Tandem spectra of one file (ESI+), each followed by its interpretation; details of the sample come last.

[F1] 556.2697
556.274[1000] "precursor"
459.221[201]
213.123[107]
116.070[103] "C5H10NO2+"
120.080[63] "C8H10N+"
362.169[59]
460.224[39]
235.106[37]
296.197[33]
316.162[26]
214.126[26]
313.155[25]
344.157[22]
110.071[21] "C5H8N3+"
183.148[20] "C10H19N2O+"
138.051[19]
154.158[17] "C10H20N+"
340.186[16]
229.156[16]
231.075[14]
212.103[14]
129.101[12]
-> Ion C26H39N5NaO7+, likely [M+Na]+ of C26H39N5O7; structure open. It comes off at 290 s.

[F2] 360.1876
213.124[1000]
120.080[918] "C8H10N+"
116.070[384] "C5H10NO2+"
217.134[282] "C13H17N2O+"
245.129[126] "C14H17N2O2+"
214.127[113]
121.083[83]
98.059[75] "C5H8NO+"
103.054[50] "C8H7+"
218.137[32]
132.102[28]
-> Likely Phe-Pro-Pro, NC(Cc1ccccc1)C(=O)N1CCCC1C(=O)N1CCCC1C(=O)O or a close isomer (C19H25N3O4, [M+H]+). It comes off at 270 s.
Structure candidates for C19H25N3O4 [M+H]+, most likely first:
  Phe-Pro-Pro, NC(Cc1ccccc1)C(=O)N1CCCC1C(=O)N1CCCC1C(=O)O 76%
  not listed 24%

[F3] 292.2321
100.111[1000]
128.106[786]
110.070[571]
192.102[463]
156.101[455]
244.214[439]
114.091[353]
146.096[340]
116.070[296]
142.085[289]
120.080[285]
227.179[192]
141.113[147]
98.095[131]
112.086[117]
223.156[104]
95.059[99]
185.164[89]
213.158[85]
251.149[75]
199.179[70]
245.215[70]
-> Fragments with one fitting formula: 100.111 C6H14N+, 98.095 C6H12N+. It comes off at 292 s.

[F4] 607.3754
213.123[1000] "C10H17N2O3+"
296.197[586]
197.128[560] "C10H17N2O2+"
395.265[342]
169.133[252] "C9H17N2O+"
607.381[133] "precursor"
214.126[100]
297.200[84]
367.270[83]
396.268[63]
116.070[62] "C5H10NO2+"
198.132[56]
312.192[42]
492.317[26]
170.137[21]
-> [M+H]+ of C30H50N6O7; a weak lead is CC(C)C(NC(=O)C1CCCN1)C(=O)NC(C(=O)NC(C(=O)N1CCCC1C(=O)N1CCCC1C(=O)O)C(C)C)C(C)C or something close to it. Likely class: Polypeptides. It comes off at 275 s.
Structure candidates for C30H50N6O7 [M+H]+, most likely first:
  CC(C)C(NC(=O)C1CCCN1)C(=O)NC(C(=O)NC(C(=O)N1CCCC1C(=O)N1CCCC1C(=O)O)C(C)C)C(C)C 65%
  CC(C)C(N)C(=O)N1CCCC1C(=O)NC(C(=O)NC(C(=O)N1CCCC1C(=O)N1CCCC1C(=O)O)C(C)C)C(C)C (in silico) 4%
  not listed 31%

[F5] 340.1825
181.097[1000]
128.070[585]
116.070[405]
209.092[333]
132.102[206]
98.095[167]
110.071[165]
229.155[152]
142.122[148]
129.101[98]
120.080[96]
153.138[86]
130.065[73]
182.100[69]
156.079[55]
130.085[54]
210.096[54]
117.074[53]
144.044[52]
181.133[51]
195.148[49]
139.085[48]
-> Fragments with one fitting formula: 116.070 C5H10NO2+, 98.095 C6H12N+. It comes off at 268 s.

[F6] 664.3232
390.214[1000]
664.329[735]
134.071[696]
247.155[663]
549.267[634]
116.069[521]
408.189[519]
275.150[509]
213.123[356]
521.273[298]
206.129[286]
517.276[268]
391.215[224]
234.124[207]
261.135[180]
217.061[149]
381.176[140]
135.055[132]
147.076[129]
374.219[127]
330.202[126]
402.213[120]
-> Fragments with one fitting formula: 116.069 C5H10NO2+. It comes off at 315 s.

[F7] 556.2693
556.274[1000] "precursor"
213.123[216]
459.222[205]
116.070[160] "C5H10NO2+"
362.168[53]
235.106[41]
460.224[40]
214.127[35]
316.161[35]
344.157[31]
229.156[30]
229.117[28]
120.079[24]
300.191[24]
183.149[23] "C10H19N2O+"
129.102[23]
211.145[21]
441.271[21]
102.055[21] "C4H8NO2+"
110.070[19] "C5H8N3+"
138.052[19]
212.102[19]
-> Ion C26H39N5NaO7+, likely [M+Na]+ of C26H39N5O7; structure open. It comes off at 294 s.

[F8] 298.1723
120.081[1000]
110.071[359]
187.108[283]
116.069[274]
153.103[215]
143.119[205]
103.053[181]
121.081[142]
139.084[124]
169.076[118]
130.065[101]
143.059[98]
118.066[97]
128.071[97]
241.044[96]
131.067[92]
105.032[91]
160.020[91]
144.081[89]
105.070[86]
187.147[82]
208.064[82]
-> Fragments with one fitting formula: 116.069 C5H10NO2+. It comes off at 289 s.

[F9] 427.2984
427.302[1000] "precursor"
99.091[743] "C5H11N2+"
116.070[739] "C5H10NO2+"
409.292[704] "C20H37N6O3+"
120.080[684] "C8H10N+"
136.075[481] "C8H10NO+"
128.106[442] "C7H14NO+"
266.107[409]
213.124[378]
100.074[367] "C5H10NO+"
182.050[364]
169.097[343] "C8H13N2O2+"
141.103[340] "C7H13N2O+"
367.270[302] "C19H35N4O3+"
212.176[226] "C11H22N3O+"
142.097[216] "C6H12N3O+"
195.149[208] "C11H19N2O+"
283.144[197]
156.102[154] "C8H14NO2+"
98.083[148]
171.150[135] "C9H19N2O+"
237.170[134] "C12H21N4O+"
-> [M+H]+ of C20H38N6O4; a weak lead is leupeptin, CC(=O)NC(CC(C)C)C(=O)NC(CC(C)C)C(=O)NC(C=O)CCCNC(=N)N or something close to it. Likely class: Carboxylic acids and derivatives. It comes off at 292 s.
Structure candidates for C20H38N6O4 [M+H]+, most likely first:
  leupeptin, CC(=O)NC(CC(C)C)C(=O)NC(CC(C)C)C(=O)NC(C=O)CCCNC(=N)N 15%
  CCC(C)C(NC(=O)C(CC(C)C)NC(C)=O)C(=O)NC1CCCN(C(=N)N)C1O 4%
  not listed 81%

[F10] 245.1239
154.073[1000]
120.080[935] "C8H10N+"
98.059[171] "C5H8NO+"
103.053[167] "C8H7+"
172.112[138] "C12H14N+"
153.065[136] "C7H9N2O2+"
217.134[105] "C13H17N2O+"
121.083[75]
155.076[66]
112.026[48]
126.078[47]
125.070[46] "C6H9N2O+"
131.049[39]
137.070[37]
148.076[36]
105.069[32]
199.123[28]
173.115[20]
-> Likely cyclo(L-Phe-D-Pro), O=C1NC(Cc2ccccc2)C(=O)N2CCCC12 or a close isomer (C14H16N2O2, [M+H]+). Likely class: Carboxylic acids and derivatives. It comes off at 280 s.
Structure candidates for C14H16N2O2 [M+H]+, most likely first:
  cyclo(L-Phe-D-Pro), O=C1NC(Cc2ccccc2)C(=O)N2CCCC12 84%
  not listed 16%

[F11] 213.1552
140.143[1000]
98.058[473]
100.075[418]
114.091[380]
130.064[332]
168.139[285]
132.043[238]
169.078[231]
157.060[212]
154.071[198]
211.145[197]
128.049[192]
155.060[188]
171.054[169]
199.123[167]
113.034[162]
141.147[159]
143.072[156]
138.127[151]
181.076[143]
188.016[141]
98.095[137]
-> Fragments with one fitting formula: 140.143 C9H18N+. It comes off at 309 s.

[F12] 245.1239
120.080[1000] "C8H10N+"
129.102[689]
103.053[654] "C8H7+"
154.072[556]
120.054[460]
98.059[451] "C5H8NO+"
152.107[432] "C9H14NO+"
156.080[321] "C11H10N+"
130.065[289] "C9H8N+"
235.122[270]
118.065[235] "C8H8N+"
123.004[235]
170.056[229]
138.091[209] "C8H12NO+"
95.059[203] "C5H7N2+"
132.082[197] "C9H10N+"
110.072[194]
110.048[190]
126.091[181] "C7H12NO+"
148.061[181]
157.076[178] "C10H9N2+"
131.060[171] "C8H7N2+"
-> Tentative composition C14H17N2O2+. A better scan would help confirm this. It comes off at 272 s.

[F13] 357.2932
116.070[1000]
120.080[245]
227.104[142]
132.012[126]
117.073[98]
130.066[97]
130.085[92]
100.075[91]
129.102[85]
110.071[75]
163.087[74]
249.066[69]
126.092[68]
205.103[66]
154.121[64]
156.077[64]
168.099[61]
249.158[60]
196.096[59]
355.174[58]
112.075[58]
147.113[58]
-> Fragments with one fitting formula: 126.092 C7H12NO+, 116.070 C5H10NO2+. It comes off at 319 s.

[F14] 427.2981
266.107[1000]
182.050[910]
427.302[492] "precursor"
99.090[423] "C5H11N2+"
116.070[403] "C5H10NO2+"
120.080[346] "C8H10N+"
409.292[345] "C20H37N6O3+"
136.075[319] "C8H10NO+"
128.106[193] "C7H14NO+"
248.097[173]
267.111[169]
100.075[164] "C5H10NO+"
213.123[146] "C10H17N2O3+"
142.097[131] "C6H12N3O+"
173.128[100] "C8H17N2O2+"
367.270[99] "C19H35N4O3+"
283.145[93]
141.112[88] "C6H13N4+"
201.123[77] "C9H17N2O3+"
195.149[75] "C11H19N2O+"
212.176[75] "C11H22N3O+"
156.102[72] "C8H14NO2+"
-> Ion C20H39N6O4+, likely [M+H]+ of C20H38N6O4; structure open. A better scan would help confirm this. It comes off at 290 s.
Structure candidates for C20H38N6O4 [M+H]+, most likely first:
  leupeptin, CC(=O)NC(CC(C)C)C(=O)NC(CC(C)C)C(=O)NC(C=O)CCCNC(=N)N 12%
  CCC(C)C(NC(=O)C(CC(C)C)NC(C)=O)C(=O)NC1CCCN(C(=N)N)C1O 3%
  not listed 85%

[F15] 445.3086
427.302[1000] "C20H39N6O4+"
99.091[567] "C5H11N2+"
409.292[509] "C20H37N6O3+"
187.108[450] "C8H15N2O3+"
116.070[355] "C5H10NO2+"
215.102[292]
128.107[255] "C7H14NO+"
367.270[220] "C19H35N4O3+"
100.075[213] "C5H10NO+"
428.306[205]
142.097[178] "C6H12N3O+"
445.313[156] "precursor"
212.176[155]
229.155[151]
141.113[138] "C6H13N4+"
195.149[122] "C11H19N2O+"
410.294[109]
156.102[96] "C8H14NO2+"
237.171[95] "C12H21N4O+"
98.083[68]
269.186[59]
188.110[45]
-> Tentative composition C20H41N6O5+. Another ion of the same compound would help confirm this. It comes off at 288 s.

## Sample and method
Species: Photorhabdus or Xenorhabdus
Instrument: impact
Preparation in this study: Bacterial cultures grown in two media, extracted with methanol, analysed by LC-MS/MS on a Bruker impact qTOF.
Material: bacterial culture extract
Extract: methanol
Method: Bruker impact qTOF LC-MS/MS
Data set: PhotoXeno Thai screen
Tags: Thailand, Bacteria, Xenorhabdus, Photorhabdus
